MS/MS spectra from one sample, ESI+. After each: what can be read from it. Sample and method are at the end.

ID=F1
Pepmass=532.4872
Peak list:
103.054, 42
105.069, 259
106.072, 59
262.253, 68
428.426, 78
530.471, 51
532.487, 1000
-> Tentative formulas, best first: C38H62N+, score 0.71; C33H62N3O2+, score 0.10. Under C38H62N+: main product ions: 428.426 C30H54N+, 262.253 C18H32N+, 105.069 C8H9+, 103.054 C8H7+. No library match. Retention 11.6 min.

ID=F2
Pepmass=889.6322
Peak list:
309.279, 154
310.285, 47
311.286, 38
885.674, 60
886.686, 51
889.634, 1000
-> Best ion formula, uncertain: C50H90NaO11+. This ion alone may not settle the call. Retention 12.1 min.

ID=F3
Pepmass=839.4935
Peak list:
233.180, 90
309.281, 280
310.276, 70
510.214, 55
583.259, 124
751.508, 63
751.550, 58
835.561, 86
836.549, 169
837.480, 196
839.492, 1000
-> Best ion formula, uncertain: C46H72NaO12+. Retention 12.2 min.

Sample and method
Sample origin: Cyanobacteria
Acquired on: maXis
Study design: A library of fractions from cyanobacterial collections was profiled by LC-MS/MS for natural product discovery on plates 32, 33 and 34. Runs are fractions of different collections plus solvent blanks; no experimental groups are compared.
Project: Cyanobacteria Plate 32 33 34
Accession: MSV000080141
